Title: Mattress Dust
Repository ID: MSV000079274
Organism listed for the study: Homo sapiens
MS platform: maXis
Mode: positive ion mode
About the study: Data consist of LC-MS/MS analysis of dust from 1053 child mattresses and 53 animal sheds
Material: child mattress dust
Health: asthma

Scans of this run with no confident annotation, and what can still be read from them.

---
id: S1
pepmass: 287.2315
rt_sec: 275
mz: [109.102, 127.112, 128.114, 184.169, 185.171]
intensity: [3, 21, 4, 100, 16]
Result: [M+H]+ of C15H30N2O3, probably carboxymethyl-dimethyl-[3-(octanoylamino)propyl]azanium, CCCCCCCC(=O)NCCC[N+](C)(C)CC(=O)[O-].
Possible structures for C15H30N2O3 [M+H]+ (probability): carboxymethyl-dimethyl-[3-(octanoylamino)propyl]azanium, CCCCCCCC(=O)NCCC[N+](C)(C)CC(=O)[O-]: 82%; other: 18%

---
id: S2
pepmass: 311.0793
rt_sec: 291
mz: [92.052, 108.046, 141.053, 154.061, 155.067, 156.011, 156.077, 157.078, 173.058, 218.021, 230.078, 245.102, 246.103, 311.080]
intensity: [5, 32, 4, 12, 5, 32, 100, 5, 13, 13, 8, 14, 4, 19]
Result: [M+H]+ of C12H14N4O4S, probably Sulfadimethoxine, COc1cc(NS(=O)(=O)c2ccc(N)cc2)nc(OC)n1.
Possible structures for C12H14N4O4S [M+H]+ (probability): Sulfadimethoxine, COc1cc(NS(=O)(=O)c2ccc(N)cc2)nc(OC)n1: 78%; sulphamoprine, COc1cc(OC)nc(NS(=O)(=O)c2ccc(N)cc2)n1: 9%; Sulfadoxine, COc1ncnc(NS(=O)(=O)c2ccc(N)cc2)c1OC: 5%; other: 8%

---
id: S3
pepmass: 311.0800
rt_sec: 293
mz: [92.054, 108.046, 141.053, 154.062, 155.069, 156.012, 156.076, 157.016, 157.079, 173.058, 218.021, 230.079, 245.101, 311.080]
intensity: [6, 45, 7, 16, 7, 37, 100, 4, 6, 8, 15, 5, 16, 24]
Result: [M+H]+ of C12H14N4O4S, probably Sulfadimethoxine, COc1cc(NS(=O)(=O)c2ccc(N)cc2)nc(OC)n1. Class: Benzene and substituted derivatives.
Possible structures for C12H14N4O4S [M+H]+ (probability): Sulfadimethoxine, COc1cc(NS(=O)(=O)c2ccc(N)cc2)nc(OC)n1: 78%; sulphamoprine, COc1cc(OC)nc(NS(=O)(=O)c2ccc(N)cc2)n1: 9%; Sulfadoxine, COc1ncnc(NS(=O)(=O)c2ccc(N)cc2)c1OC: 5%; other: 8%

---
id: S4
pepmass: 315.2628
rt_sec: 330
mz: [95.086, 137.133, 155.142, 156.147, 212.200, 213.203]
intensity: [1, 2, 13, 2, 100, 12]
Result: [M+H]+ of C17H34N2O3; best candidate, uncertain: 2-[3-(decanoylamino)propyl-dimethylazaniumyl]acetate, CCCCCCCCCC(=O)NCCC[N+](C)(C)CC(=O)[O-].
Possible structures for C17H34N2O3 [M+H]+ (probability): 2-[3-(decanoylamino)propyl-dimethylazaniumyl]acetate, CCCCCCCCCC(=O)NCCC[N+](C)(C)CC(=O)[O-]: 54%; other: 46%

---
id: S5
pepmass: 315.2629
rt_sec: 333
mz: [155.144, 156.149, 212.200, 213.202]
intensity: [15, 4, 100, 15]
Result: [M+H]+ of C17H34N2O3; best candidate, uncertain: 2-[3-(decanoylamino)propyl-dimethylazaniumyl]acetate, CCCCCCCCCC(=O)NCCC[N+](C)(C)CC(=O)[O-].
Possible structures for C17H34N2O3 [M+H]+ (probability): 2-[3-(decanoylamino)propyl-dimethylazaniumyl]acetate, CCCCCCCCCC(=O)NCCC[N+](C)(C)CC(=O)[O-]: 54%; other: 46%

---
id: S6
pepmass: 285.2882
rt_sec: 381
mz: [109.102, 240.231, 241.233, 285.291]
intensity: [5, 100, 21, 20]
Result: Precursor loses C2H7N to 240.231. [M+H]+ of C17H36N2O; probably N-[3-(Dimethylamino)propyl]dodecanamide, CCCCCCCCCCCC(=O)NCCCN(C)C or a near isomer. Class: Fatty Acyls.
Possible structures for C17H36N2O [M+H]+ (probability): N-[3-(Dimethylamino)propyl]dodecanamide, CCCCCCCCCCCC(=O)NCCCN(C)C: 90%; other: 10%

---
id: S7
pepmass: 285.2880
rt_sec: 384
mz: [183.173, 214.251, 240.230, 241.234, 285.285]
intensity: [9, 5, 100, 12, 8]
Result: Precursor loses C2H7N to 240.230. [M+H]+ of C17H36N2O; a weak lead is N-[3-(Dimethylamino)propyl]dodecanamide, CCCCCCCCCCCC(=O)NCCCN(C)C or something close to it.
Possible structures for C17H36N2O [M+H]+ (probability): N-[3-(Dimethylamino)propyl]dodecanamide, CCCCCCCCCCCC(=O)NCCCN(C)C: 51%; N-[2-(dimethylamino)ethyl]tridecanamide, CCCCCCCCCCCCC(=O)NCCN(C)C: 7%; N-[3-(ethylamino)propyl]dodecanamide, CCCCCCCCCCCC(=O)NCCCNCC: 5%; other: 37%

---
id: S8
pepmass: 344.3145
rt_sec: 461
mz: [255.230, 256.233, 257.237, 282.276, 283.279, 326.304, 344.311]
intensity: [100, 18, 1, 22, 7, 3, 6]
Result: Ion formula probably C20H42NO3+.

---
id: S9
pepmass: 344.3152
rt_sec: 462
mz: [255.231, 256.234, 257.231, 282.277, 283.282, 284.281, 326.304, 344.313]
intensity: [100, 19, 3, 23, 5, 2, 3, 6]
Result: Ion formula probably C20H42NO3+.

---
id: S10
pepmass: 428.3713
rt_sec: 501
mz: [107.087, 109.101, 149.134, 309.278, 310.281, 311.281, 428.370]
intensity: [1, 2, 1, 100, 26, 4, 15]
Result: C25H50NO4+; most likely C25H50NO4 as [M]+. No structure assigned.
Possible structures for C25H50NO4 [M]+ (probability): CCCCCCCCC=CCCCCCCCC(=O)OCC[N+](C)(CCO)CCO: 38%; other: 62%

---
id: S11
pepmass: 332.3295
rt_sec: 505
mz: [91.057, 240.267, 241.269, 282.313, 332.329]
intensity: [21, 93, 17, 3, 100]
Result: [M]+ of C23H42N; a weak lead is dodecyl-[(4-ethylphenyl)methyl]-dimethylazanium, CCCCCCCCCCCC[N+](C)(C)Cc1ccc(CC)cc1 or something close to it. This scan alone may not settle the call.
Possible structures for C23H42N [M]+ (probability): dodecyl-[(4-ethylphenyl)methyl]-dimethylazanium, CCCCCCCCCCCC[N+](C)(C)Cc1ccc(CC)cc1: 54%; other: 46%

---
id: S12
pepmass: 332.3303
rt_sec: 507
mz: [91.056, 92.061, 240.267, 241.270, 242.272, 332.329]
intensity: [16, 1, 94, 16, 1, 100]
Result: [M]+ of C23H42N; a weak lead is dodecyl-[(4-ethylphenyl)methyl]-dimethylazanium, CCCCCCCCCCCC[N+](C)(C)Cc1ccc(CC)cc1 or something close to it. This scan alone may not settle the call.
Possible structures for C23H42N [M]+ (probability): dodecyl-[(4-ethylphenyl)methyl]-dimethylazanium, CCCCCCCCCCCC[N+](C)(C)Cc1ccc(CC)cc1: 54%; other: 46%

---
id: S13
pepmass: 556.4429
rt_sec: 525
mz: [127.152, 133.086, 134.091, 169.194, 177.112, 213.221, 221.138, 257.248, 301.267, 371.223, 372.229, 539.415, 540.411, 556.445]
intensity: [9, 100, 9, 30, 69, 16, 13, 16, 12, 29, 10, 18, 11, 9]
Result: Precursor loses NH3 to 539.415. [M+NH4]+ of C28H58O9; a weak lead is Octaethylene glycol monododecyl ether, CCCCCCCCCCCCOCCOCCOCCOCCOCCOCCOCCOCCO or something close to it.
Possible structures for C28H58O9 [M+NH4]+ (probability): Octaethylene glycol monododecyl ether, CCCCCCCCCCCCOCCOCCOCCOCCOCCOCCOCCOCCO: 60%; other: 40%

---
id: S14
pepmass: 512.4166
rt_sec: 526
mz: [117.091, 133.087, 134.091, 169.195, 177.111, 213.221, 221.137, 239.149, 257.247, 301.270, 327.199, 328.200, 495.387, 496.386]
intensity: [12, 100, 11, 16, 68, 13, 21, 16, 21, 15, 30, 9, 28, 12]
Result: Precursor loses NH3 to 495.387. [M+NH4]+ of C26H54O8; a weak lead is Dodecylheptaglycol, CCCCCCCCCCCCOCCOCCOCCOCCOCCOCCOCCO or something close to it.
Possible structures for C26H54O8 [M+NH4]+ (probability): Dodecylheptaglycol, CCCCCCCCCCCCOCCOCCOCCOCCOCCOCCOCCO: 64%; other: 36%

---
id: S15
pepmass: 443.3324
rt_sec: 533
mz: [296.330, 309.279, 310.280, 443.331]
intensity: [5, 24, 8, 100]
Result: C23H48NaO6+; most likely C23H48O6 as [M+Na]+. No structure assigned. This ion alone may not settle the call.
